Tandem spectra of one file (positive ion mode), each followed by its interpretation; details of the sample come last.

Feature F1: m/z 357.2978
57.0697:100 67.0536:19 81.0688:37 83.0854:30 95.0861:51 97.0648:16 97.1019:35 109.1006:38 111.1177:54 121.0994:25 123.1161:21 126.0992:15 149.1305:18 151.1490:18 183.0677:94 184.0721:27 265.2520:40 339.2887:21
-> Best ion formula, uncertain: C21H41O4+. (p = 0.82). Eluted at 983 s.
Fragment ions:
  339.2887 C21H39O3+ (H2O lost)
  265.2520 C18H33O+ (C3H8O3 lost)
  151.1490 C11H19+
  149.1305 C11H17+
  123.1161 C9H15+
  121.0994 C9H13+
  111.1177 C8H15+
  109.1006 C8H13+
  97.1019 C7H13+
  97.0648 C6H9O+
  95.0861 C7H11+
  83.0854 C6H11+
  81.0688 C6H9+
  67.0536 C5H7+
  57.0697 C4H9+

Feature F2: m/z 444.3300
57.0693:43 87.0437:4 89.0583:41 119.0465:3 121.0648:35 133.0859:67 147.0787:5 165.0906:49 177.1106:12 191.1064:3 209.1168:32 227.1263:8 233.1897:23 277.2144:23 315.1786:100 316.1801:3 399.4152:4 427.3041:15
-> [M+NH4]+ of C24H42O6, probably CC(C)(C)CC(C)(C)c1ccc(OCCOCCOCCOCCOCCO)cc1. Likely class: Benzene and substituted derivatives. (p = 0.77). Eluted at 991 s.
Chance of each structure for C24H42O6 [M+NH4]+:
  CC(C)(C)CC(C)(C)c1ccc(OCCOCCOCCOCCOCCO)cc1 0.77
  something else 0.23
Fragment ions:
  427.3041 C24H43O6+ (NH3 lost)
  315.1786 C16H27O6+ (*c1ccc(OCCOCCOCCOCCOCCO)cc1)
  233.1897 C16H25O+ (*CCOc1ccc(C(C)(C)CC(C)(C)C)cc1)
  227.1263 C12H19O4+
  209.1168 C12H17O3+
  165.0906 C10H13O2+
  147.0787 C10H11O+
  121.0648 C8H9O+
  87.0437 C4H7O2+
  57.0693 C4H9+ (*C(C)(C)C)

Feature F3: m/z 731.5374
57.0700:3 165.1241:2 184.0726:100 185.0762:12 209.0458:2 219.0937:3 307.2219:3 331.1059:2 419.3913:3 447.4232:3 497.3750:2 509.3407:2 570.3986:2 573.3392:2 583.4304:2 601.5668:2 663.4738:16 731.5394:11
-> Best ion formula, uncertain: C39H76N2O8P+. Eluted at 996 s.
Fragment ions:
  731.5394 precursor
  184.0726 C5H15NO4P+

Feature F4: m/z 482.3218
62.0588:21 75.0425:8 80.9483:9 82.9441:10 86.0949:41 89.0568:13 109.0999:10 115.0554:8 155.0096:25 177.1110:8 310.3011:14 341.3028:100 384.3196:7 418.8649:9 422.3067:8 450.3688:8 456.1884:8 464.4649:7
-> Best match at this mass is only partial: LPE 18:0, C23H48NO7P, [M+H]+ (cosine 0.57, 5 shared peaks). Neutral losses: C2H8NO4P to 341.3028. Eluted at 1001 s.

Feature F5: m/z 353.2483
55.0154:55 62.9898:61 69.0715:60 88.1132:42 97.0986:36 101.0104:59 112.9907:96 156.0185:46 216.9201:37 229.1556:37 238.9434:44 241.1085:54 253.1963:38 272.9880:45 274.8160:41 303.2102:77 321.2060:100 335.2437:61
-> Unassigned. Eluted at 1007 s.

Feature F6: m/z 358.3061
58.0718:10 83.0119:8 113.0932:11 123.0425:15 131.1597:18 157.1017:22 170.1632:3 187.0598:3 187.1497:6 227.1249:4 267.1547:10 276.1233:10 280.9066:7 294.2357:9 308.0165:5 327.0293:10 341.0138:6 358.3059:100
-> Best ion formula, uncertain: C22H41NNaO+. This ion alone may not settle the call. Eluted at 1008 s.

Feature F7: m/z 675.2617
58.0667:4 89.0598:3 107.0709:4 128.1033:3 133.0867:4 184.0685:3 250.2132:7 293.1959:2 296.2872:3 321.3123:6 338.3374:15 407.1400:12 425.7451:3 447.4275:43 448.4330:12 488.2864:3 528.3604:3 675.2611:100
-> Not annotated. Eluted at 1014 s.

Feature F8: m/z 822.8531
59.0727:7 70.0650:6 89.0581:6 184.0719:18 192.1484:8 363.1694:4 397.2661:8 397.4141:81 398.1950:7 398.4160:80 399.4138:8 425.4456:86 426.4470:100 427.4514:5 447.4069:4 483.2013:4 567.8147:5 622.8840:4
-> Unknown. Eluted at 1017 s.

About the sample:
Sample origin: Mus musculus
Instrument: 6545 Q-TOF LC/MS
Health: ARDS model
Latitude and longitude as deposited: 40.00 N, 83.02 W
Treatment: LPS-induced ARDS, no EV
Extract: chloroform-methanol-water (1:3:1)
Material: bronchoalveolar lavage fluid
Project: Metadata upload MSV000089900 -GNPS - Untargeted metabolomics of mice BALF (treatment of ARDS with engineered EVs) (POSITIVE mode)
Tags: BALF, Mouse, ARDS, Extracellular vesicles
